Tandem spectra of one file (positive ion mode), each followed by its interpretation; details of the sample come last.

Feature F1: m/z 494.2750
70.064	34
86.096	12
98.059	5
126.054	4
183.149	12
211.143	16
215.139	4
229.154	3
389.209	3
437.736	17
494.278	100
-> By mass alone: 86.096 C5H12N+, 70.064 C4H8N+. Retention 5.4 min.

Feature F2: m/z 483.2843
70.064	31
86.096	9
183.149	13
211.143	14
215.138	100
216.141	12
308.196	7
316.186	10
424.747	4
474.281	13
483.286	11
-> By mass alone: 86.096 C5H12N+, 70.064 C4H8N+. Retention 5.2 min.

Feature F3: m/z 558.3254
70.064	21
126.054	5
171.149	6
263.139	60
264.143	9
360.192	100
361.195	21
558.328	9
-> Likely CC(C)C(N)C(=O)NC(C(=O)N1CCCC1C(=O)N1CCCC1C(=O)NC(Cc1ccccc1)C(=O)O)C(C)C or a close isomer (C29H43N5O6, [M+H]+). (p = 0.79). Retention 5.3 min.
Peak assignments: 70.064 C4H8N+; 126.054 C6H8NO2+; 171.149 C9H19N2O+; 263.139 C14H19N2O3+; 360.192 C19H26N3O4+ (C10H18N2O2 lost); 558.328 C29H44N5O6+ (precursor)
Candidates for C29H43N5O6 [M+H]+, with the chance of each: CC(C)C(N)C(=O)NC(C(=O)N1CCCC1C(=O)N1CCCC1C(=O)NC(Cc1ccccc1)C(=O)O)C(C)C: 79%; not listed: 21%

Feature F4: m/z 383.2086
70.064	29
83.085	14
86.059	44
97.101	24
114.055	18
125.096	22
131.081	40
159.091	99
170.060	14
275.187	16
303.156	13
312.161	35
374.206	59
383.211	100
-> By mass alone: 97.101 C7H13+, 86.059 C4H8NO+, 83.085 C6H11+, 70.064 C4H8N+. Retention 5.4 min.

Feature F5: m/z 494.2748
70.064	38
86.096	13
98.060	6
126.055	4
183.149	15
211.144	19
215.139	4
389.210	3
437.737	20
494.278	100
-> By mass alone: 86.096 C5H12N+, 70.064 C4H8N+. Retention 5.2 min.

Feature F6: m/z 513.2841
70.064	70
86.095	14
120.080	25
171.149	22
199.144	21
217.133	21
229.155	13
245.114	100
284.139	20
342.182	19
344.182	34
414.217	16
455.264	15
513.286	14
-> By mass alone: 86.095 C5H12N+, 70.064 C4H8N+. Retention 5.3 min.

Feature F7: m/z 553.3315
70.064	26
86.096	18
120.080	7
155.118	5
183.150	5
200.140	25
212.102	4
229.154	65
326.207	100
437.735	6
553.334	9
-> [M+H]+ of C26H44N6O7; a weak lead is CCC(C)C(NC(=O)C(N)CC(N)=O)C(=O)N1CCCC1C(=O)N1CCCC1C(=O)NC(CC(C)C)C(=O)O or something close to it. Likely class: Polypeptides. This scan alone may not settle the call. (p = 0.52). Retention 5.2 min.
Peak assignments: 70.064 C4H8N+; 86.096 C5H12N+; 120.080 C8H10N+; 155.118 C8H15N2O+; 183.150 C10H19N2O+; 200.140 C9H18N3O2+; 212.102 C9H14N3O3+; 229.154 C11H21N2O3+; 326.207 C16H28N3O4+; 553.334 C26H45N6O7+ (precursor)
Candidates for C26H44N6O7 [M+H]+, with the chance of each: CCC(C)C(NC(=O)C(N)CC(N)=O)C(=O)N1CCCC1C(=O)N1CCCC1C(=O)NC(CC(C)C)C(=O)O: 30%; CCC(C)C(NC(=O)C1CCCN1C(=O)C1CCCN1C(=O)C(NC(=O)C(N)CC(N)=O)C(C)CC)C(=O)O (in silico): 9%; not listed: 61%

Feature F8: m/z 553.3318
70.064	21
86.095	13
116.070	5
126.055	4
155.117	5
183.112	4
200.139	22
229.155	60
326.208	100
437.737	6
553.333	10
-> [M+H]+ of C26H44N6O7; a weak lead is CCC(C)C(NC(=O)C(N)CC(N)=O)C(=O)N1CCCC1C(=O)N1CCCC1C(=O)NC(CC(C)C)C(=O)O or something close to it. Likely class: Polypeptides. This scan alone may not settle the call. (p = 0.52). Retention 5.4 min.
Peak assignments: 70.064 C4H8N+; 86.095 C5H12N+; 116.070 C5H10NO2+; 126.055 C6H8NO2+; 155.117 C8H15N2O+; 183.112 C9H15N2O2+; 200.139 C9H18N3O2+; 229.155 C11H21N2O3+; 553.333 C26H45N6O7+ (precursor)
Candidates for C26H44N6O7 [M+H]+, with the chance of each: CCC(C)C(NC(=O)C(N)CC(N)=O)C(=O)N1CCCC1C(=O)N1CCCC1C(=O)NC(CC(C)C)C(=O)O: 28%; CCC(C)C(NC(=O)C1CCCN1C(=O)C1CCCN1C(=O)C(NC(=O)C(N)CC(N)=O)C(C)CC)C(=O)O (in silico): 8%; not listed: 64%

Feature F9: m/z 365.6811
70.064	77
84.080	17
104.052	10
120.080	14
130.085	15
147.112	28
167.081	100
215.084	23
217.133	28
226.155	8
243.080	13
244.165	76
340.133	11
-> By mass alone: 84.080 C5H10N+, 70.064 C4H8N+. Retention 5.2 min.

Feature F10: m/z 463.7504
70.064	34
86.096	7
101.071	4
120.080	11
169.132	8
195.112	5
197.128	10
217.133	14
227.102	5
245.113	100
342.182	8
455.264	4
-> By mass alone: 86.096 C5H12N+, 70.064 C4H8N+. Retention 5.2 min.

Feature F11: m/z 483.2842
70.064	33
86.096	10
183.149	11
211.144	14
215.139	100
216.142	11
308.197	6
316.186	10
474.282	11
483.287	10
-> By mass alone: 86.096 C5H12N+, 70.064 C4H8N+. Retention 5.2 min.

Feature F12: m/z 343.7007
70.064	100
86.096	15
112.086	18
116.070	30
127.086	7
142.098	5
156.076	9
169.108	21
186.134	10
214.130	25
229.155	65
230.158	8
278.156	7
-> By mass alone: 116.070 C5H10NO2+, 86.096 C5H12N+, 70.064 C4H8N+. Retention 5.2 min.

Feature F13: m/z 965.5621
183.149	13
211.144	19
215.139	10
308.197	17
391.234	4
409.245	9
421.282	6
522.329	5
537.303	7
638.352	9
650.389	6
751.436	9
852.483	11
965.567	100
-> [M+H]+ of C45H76N10O13; a weak lead is CCC(C)C(N)C(=O)N1CCCC1C(=O)N1CCCC1C(=O)NC(CC(C)C)C(=O)NC(C(=O)NC(CCC(N)=O)C(=O)NC(C(=O)N1CCCC1C(=O)NC(C(=O)O)C(C)C)C(C)O)C(C)O or something close to it. (p = 0.51). Retention 5.2 min.
Peak assignments: 183.149 C10H19N2O+; 211.144 C11H19N2O2+; 215.139 C10H19N2O3+; 965.567 C45H77N10O13+ (precursor)
Candidates for C45H76N10O13 [M+H]+, with the chance of each: CCC(C)C(N)C(=O)N1CCCC1C(=O)N1CCCC1C(=O)NC(CC(C)C)C(=O)NC(C(=O)NC(CCC(N)=O)C(=O)NC(C(=O)N1CCCC1C(=O)NC(C(=O)O)C(C)C)C(C)O)C(C)O: 51%; not listed: 49%

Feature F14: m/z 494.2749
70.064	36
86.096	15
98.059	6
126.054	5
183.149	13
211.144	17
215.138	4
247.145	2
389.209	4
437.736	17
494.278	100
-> By mass alone: 86.096 C5H12N+, 70.064 C4H8N+. Retention 5.4 min.

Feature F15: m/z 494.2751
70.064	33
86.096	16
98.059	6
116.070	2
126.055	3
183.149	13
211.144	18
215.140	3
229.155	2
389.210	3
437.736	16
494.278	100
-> By mass alone: 116.070 C5H10NO2+, 86.096 C5H12N+, 70.064 C4H8N+. Retention 5.2 min.

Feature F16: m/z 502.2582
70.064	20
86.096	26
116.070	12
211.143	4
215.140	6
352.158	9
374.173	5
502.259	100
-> By mass alone: 116.070 C5H10NO2+, 86.096 C5H12N+, 70.064 C4H8N+. Retention 5.3 min.

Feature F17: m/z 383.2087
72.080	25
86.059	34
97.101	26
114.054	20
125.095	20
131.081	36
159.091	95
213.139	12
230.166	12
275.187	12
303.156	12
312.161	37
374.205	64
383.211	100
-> By mass alone: 97.101 C7H13+, 86.059 C4H8NO+, 72.080 C4H10N+. Retention 5.4 min.

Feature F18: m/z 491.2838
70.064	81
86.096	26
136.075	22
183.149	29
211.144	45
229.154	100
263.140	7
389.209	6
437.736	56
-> Tentative composition C25H39N4O6+. (p = 0.57). Retention 5.4 min.
Peak assignments: 70.064 C4H8N+; 86.096 C5H12N+; 136.075 C8H10NO+; 183.149 C10H19N2O+; 211.144 C11H19N2O2+; 229.154 C11H21N2O3+; 263.140 C14H19N2O3+

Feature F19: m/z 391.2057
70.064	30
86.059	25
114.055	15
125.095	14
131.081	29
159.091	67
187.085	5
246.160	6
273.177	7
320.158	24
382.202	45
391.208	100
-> By mass alone: 86.059 C4H8NO+, 70.064 C4H8N+. Retention 5.3 min.

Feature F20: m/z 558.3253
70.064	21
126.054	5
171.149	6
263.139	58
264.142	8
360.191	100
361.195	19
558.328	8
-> Likely CC(C)C(N)C(=O)NC(C(=O)N1CCCC1C(=O)N1CCCC1C(=O)NC(Cc1ccccc1)C(=O)O)C(C)C or a close isomer (C29H43N5O6, [M+H]+). Likely class: Polypeptides. (p = 0.79). Retention 5.4 min.
Peak assignments: 70.064 C4H8N+; 126.054 C6H8NO2+; 171.149 C9H19N2O+; 263.139 C14H19N2O3+; 360.191 C19H26N3O4+ (C10H18N2O2 lost); 558.328 C29H44N5O6+ (precursor)
Candidates for C29H43N5O6 [M+H]+, with the chance of each: CC(C)C(N)C(=O)NC(C(=O)N1CCCC1C(=O)N1CCCC1C(=O)NC(Cc1ccccc1)C(=O)O)C(C)C: 79%; not listed: 21%

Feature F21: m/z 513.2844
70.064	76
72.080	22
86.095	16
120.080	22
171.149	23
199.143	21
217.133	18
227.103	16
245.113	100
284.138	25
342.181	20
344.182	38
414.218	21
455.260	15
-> Tentative composition C26H37N6O5+. This spectrum alone may not be enough to confirm it. (p = 0.58). Retention 5.3 min.
Peak assignments: 70.064 C4H8N+; 72.080 C4H10N+; 86.095 C5H12N+; 120.080 C8H10N+; 171.149 C9H19N2O+; 199.143 C10H19N2O2+; 217.133 C13H17N2O+; 284.138 C16H18N3O2+; 344.182 C20H26NO4+ (C6H11N5O lost); 455.260 C25H35N4O4+ (CH2N2O lost)
Candidates for C26H36N6O5 [M+H]+, with the chance of each: Angiotensin I/II (5-8), CCC(C)C(N)C(=O)NC(Cc1cnc[nH]1)C(=O)N1CCCC1C(=O)NC(Cc1ccccc1)C(=O)O: 29%; CC(C)CC(N)C(=O)NC(Cc1cnc[nH]1)C(=O)N1CCCC1C(=O)NC(Cc1ccccc1)C(=O)O (in silico): 3%; not listed: 68%

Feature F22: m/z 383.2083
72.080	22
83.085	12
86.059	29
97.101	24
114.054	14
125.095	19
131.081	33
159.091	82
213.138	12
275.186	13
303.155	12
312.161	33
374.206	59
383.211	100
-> By mass alone: 97.101 C7H13+, 86.059 C4H8NO+, 83.085 C6H11+, 72.080 C4H10N+. Retention 5.4 min.

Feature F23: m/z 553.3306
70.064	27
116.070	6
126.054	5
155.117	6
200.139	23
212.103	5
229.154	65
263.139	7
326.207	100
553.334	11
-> [M+H]+ of C26H44N6O7; a weak lead is CCC(C)C(NC(=O)C(N)CC(N)=O)C(=O)N1CCCC1C(=O)N1CCCC1C(=O)NC(CC(C)C)C(=O)O or something close to it. Likely class: Polypeptides. This scan alone may not settle the call. (p = 0.51). Retention 5.3 min.
Peak assignments: 70.064 C4H8N+; 116.070 C5H10NO2+; 126.054 C6H8NO2+; 155.117 C8H15N2O+; 200.139 C9H18N3O2+; 212.103 C9H14N3O3+; 229.154 C11H21N2O3+; 263.139 C14H19N2O3+; 326.207 C16H28N3O4+; 553.334 C26H45N6O7+ (precursor)
Candidates for C26H44N6O7 [M+H]+, with the chance of each: CCC(C)C(NC(=O)C(N)CC(N)=O)C(=O)N1CCCC1C(=O)N1CCCC1C(=O)NC(CC(C)C)C(=O)O: 28%; CCC(C)C(NC(=O)C1CCCN1C(=O)C1CCCN1C(=O)C(NC(=O)C(N)CC(N)=O)C(C)CC)C(=O)O (in silico): 8%; not listed: 64%

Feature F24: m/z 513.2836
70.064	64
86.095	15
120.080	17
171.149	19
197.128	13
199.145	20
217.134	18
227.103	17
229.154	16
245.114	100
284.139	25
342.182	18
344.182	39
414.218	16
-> By mass alone: 86.095 C5H12N+, 70.064 C4H8N+. Retention 5.3 min.

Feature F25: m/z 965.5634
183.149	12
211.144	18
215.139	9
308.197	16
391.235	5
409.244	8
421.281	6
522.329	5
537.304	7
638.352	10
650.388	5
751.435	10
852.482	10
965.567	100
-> [M+H]+ of C45H76N10O13; a weak lead is CCC(C)C(N)C(=O)N1CCCC1C(=O)N1CCCC1C(=O)NC(CC(C)C)C(=O)NC(C(=O)NC(CCC(N)=O)C(=O)NC(C(=O)N1CCCC1C(=O)NC(C(=O)O)C(C)C)C(C)O)C(C)O or something close to it. Likely class: Polypeptides. (p = 0.51). Retention 5.2 min.
Peak assignments: 183.149 C10H19N2O+; 211.144 C11H19N2O2+; 215.139 C10H19N2O3+; 965.567 C45H77N10O13+ (precursor)
Candidates for C45H76N10O13 [M+H]+, with the chance of each: CCC(C)C(N)C(=O)N1CCCC1C(=O)N1CCCC1C(=O)NC(CC(C)C)C(=O)NC(C(=O)NC(CCC(N)=O)C(=O)NC(C(=O)N1CCCC1C(=O)NC(C(=O)O)C(C)C)C(C)O)C(C)O: 51%; not listed: 49%

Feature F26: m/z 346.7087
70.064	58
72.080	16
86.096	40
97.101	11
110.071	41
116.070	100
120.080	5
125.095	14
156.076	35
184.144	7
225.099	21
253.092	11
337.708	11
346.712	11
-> By mass alone: 116.070 C5H10NO2+, 97.101 C7H13+, 86.096 C5H12N+, 72.080 C4H10N+, 70.064 C4H8N+. Retention 5.2 min.

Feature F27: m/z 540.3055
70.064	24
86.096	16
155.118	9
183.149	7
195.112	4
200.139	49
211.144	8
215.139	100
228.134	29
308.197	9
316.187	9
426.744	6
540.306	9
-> By mass alone: 86.096 C5H12N+, 70.064 C4H8N+. Retention 5.3 min.

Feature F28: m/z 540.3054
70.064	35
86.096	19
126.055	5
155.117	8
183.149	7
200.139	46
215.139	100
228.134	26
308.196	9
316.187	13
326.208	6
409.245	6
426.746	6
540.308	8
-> By mass alone: 86.096 C5H12N+, 70.064 C4H8N+. Retention 5.3 min.

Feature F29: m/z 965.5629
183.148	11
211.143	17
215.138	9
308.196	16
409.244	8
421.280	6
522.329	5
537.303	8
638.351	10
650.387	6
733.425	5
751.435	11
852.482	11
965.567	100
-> [M+H]+ of C45H76N10O13; a weak lead is CCC(C)C(N)C(=O)N1CCCC1C(=O)N1CCCC1C(=O)NC(CC(C)C)C(=O)NC(C(=O)NC(CCC(N)=O)C(=O)NC(C(=O)N1CCCC1C(=O)NC(C(=O)O)C(C)C)C(C)O)C(C)O or something close to it. Likely class: Polypeptides. (p = 0.51). Retention 5.2 min.
Peak assignments: 183.148 C10H19N2O+; 211.143 C11H19N2O2+; 215.138 C10H19N2O3+; 965.567 C45H77N10O13+ (precursor)
Candidates for C45H76N10O13 [M+H]+, with the chance of each: CCC(C)C(N)C(=O)N1CCCC1C(=O)N1CCCC1C(=O)NC(CC(C)C)C(=O)NC(C(=O)NC(CCC(N)=O)C(=O)NC(C(=O)N1CCCC1C(=O)NC(C(=O)O)C(C)C)C(C)O)C(C)O: 51%; not listed: 49%

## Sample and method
Sample origin: Burkholderia dolosa
Mass spectrometer: impact II
Preparation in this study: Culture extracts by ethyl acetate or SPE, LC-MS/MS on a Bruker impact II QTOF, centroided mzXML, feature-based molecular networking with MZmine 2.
Strain: AU0645
Medium: LB
Time: 48 h
Extract: solid-phase extraction
Treatment: untreated control
Title: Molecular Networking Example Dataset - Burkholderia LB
